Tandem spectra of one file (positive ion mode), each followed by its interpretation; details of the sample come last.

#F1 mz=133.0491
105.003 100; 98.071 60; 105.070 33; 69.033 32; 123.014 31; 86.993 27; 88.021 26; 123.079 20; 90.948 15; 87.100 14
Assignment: Neutral losses: CH2O2 + H2O to 69.033. Fragments with one fitting formula: 69.033 C4H5O+. RT 2.5 min.

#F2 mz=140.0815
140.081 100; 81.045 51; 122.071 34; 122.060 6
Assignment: [M+H]+ of C6H9N3O, probably 4-Amino-5-hydroxymethyl-2-methylpyrimidine, Cc1ncc(CO)c(=N)[nH]1. Likely class: Diazines. Confidence 0.80. RT 2.5 min.
Ranked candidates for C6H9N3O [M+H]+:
- 4-Amino-5-hydroxymethyl-2-methylpyrimidine, Cc1ncc(CO)c(=N)[nH]1, p=80%
- something else, p=20%
Annotated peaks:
- m/z 81.045 C4H5N2+ (loss of C2H5NO)
- m/z 122.071 C6H8N3+ (loss of H2O)
- m/z 140.081 C6H10N3O+ precursor

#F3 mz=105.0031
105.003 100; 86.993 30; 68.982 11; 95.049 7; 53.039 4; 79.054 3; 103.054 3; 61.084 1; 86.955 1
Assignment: Neutral losses: H2O to 86.993, 2 H2O to 68.982. RT 2.5 min.

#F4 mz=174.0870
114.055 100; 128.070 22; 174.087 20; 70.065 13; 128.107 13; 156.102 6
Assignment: Likely formula C6H11N3O3 ([M+H]+, ion C6H12N3O3+). Confidence 0.80. RT 2.5 min.
Ranked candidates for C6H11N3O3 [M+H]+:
- 2-oxoarginine, N=C(N)NCCCC(=O)C(=O)O, p=34%
- something else, p=66%
Annotated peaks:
- m/z 70.065 C4H8N+ (loss of C2H4N2O3)
- m/z 114.055 C5H8NO2+ (loss of CH4N2O)
- m/z 174.087 C6H12N3O3+ precursor

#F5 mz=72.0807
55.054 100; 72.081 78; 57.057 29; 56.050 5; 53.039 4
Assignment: Ion formula C4H10N+; adduct and structure open. Confidence 1.00. RT 2.6 min.
Annotated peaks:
- m/z 55.054 C4H7+ (loss of NH3)
- m/z 56.050 C3H6N+ (loss of CH4)
- m/z 72.081 C4H10N+ precursor

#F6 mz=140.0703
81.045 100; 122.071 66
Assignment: Tentative composition C7H10NO2+. This ion alone may not settle the call. RT 2.6 min.

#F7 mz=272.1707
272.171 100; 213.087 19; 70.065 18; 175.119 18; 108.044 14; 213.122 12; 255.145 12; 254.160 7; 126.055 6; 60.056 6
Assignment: Likely formula C11H21N5O3 ([M+H]+, ion C11H22N5O3+). Likely class: Carboxylic acids and derivatives. Confidence 0.98. RT 2.6 min.
Annotated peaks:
- m/z 70.065 C4H8N+
- m/z 108.044 C6H6NO+ (loss of C5H16N4O2)
- m/z 126.055 C6H8NO2+ (loss of C5H14N4O)
- m/z 175.119 C6H15N4O2+ (loss of C5H7NO)
- m/z 213.122 C10H17N2O3+ (loss of CH5N3)
- m/z 254.160 C11H20N5O2+ (loss of H2O)
- m/z 255.145 C11H19N4O3+ (loss of NH3)
- m/z 272.171 C11H22N5O3+ precursor

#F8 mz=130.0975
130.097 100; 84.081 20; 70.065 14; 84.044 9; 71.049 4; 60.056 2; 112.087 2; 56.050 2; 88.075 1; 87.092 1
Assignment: Ion formula C5H12N3O+; adduct and structure open. Confidence 1.00. RT 2.6 min.
Ranked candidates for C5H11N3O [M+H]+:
- 4-guanidinobutanal, N=C(N)NCCCC=O, p=18%
- 2-hydroxypyrrolidine-1-carboximidamide, N=C(N)N1CCCC1O, p=4%
- something else, p=78%
Annotated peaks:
- m/z 56.050 C3H6N+ (loss of C2H6N2O)
- m/z 70.065 C4H8N+ (loss of CH4N2O)
- m/z 71.049 C4H7O+ (loss of CH5N3)
- m/z 84.044 C4H6NO+ (loss of CH6N2)
- m/z 87.092 C4H11N2+ (loss of HNCO)
- m/z 88.075 C4H10NO+ (loss of CH2N2)
- m/z 112.087 C5H10N3+ (loss of H2O)
- m/z 130.097 C5H12N3O+ precursor

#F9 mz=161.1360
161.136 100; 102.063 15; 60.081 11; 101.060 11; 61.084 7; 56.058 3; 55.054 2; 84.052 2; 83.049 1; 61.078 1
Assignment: Ion formula C8H18NO2+; adduct and structure open. The selected precursor is its M+1 isotope peak. RT 2.6 min.

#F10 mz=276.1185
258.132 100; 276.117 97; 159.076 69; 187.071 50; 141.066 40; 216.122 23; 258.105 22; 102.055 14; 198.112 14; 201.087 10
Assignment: Tentative composition C10H18N3O6+. Confidence 0.51. RT 2.6 min.
Annotated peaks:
- m/z 102.055 C4H8NO2+ (loss of C6H10N2O4)
- m/z 141.066 C6H9N2O2+ (loss of C4H9NO4)
- m/z 159.076 C6H11N2O3+ (loss of C4H7NO3)
- m/z 187.071 C7H11N2O4+ (loss of C3H7NO2)
- m/z 201.087 C8H13N2O4+ (loss of C2H5NO2)
- m/z 276.117 C10H18N3O6+ precursor

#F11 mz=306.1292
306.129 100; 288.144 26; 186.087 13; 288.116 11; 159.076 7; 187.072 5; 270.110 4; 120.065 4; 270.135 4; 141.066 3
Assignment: Tentative composition C11H20N3O7+. RT 2.6 min.

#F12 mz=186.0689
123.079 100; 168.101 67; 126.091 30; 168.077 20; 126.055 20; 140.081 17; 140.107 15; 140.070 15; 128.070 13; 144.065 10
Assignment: Fragments with one fitting formula: 140.081 C6H10N3O+, 126.091 C7H12NO+. RT 2.6 min.

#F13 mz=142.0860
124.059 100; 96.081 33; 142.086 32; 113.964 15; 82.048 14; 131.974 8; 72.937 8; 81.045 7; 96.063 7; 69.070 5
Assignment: Ion formula C7H12NO2+; adduct and structure open. RT 2.6 min.

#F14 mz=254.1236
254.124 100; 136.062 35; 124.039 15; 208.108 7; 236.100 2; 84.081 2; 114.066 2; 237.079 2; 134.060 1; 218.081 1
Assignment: Fragments with one fitting formula: 136.062 C5H6N5+, 84.081 C5H10N+. Commonly read as 136.062 (protonated adenine), though other structures fit. Ranked ion formulas (unconfirmed): C10H16N5O3+ (73% of fragment height). RT 2.6 min.

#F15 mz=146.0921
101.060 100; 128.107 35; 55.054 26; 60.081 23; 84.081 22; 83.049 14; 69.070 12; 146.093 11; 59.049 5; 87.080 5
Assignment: Likely formula C5H11N3O2 ([M+H]+, ion C5H12N3O2+). RT 2.6 min.

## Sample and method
Organism or sample type: Homo sapiens
Preparation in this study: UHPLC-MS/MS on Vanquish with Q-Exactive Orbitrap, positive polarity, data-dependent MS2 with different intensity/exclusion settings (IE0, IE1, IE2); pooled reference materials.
This injection: extract: wet; method: LC-MS/MS positive, data-dependent MS2 setting IE2; material: stool; treatment: vegan diet
Data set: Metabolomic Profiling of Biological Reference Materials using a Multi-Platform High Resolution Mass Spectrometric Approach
Keywords: Metabolomics, Biofluid
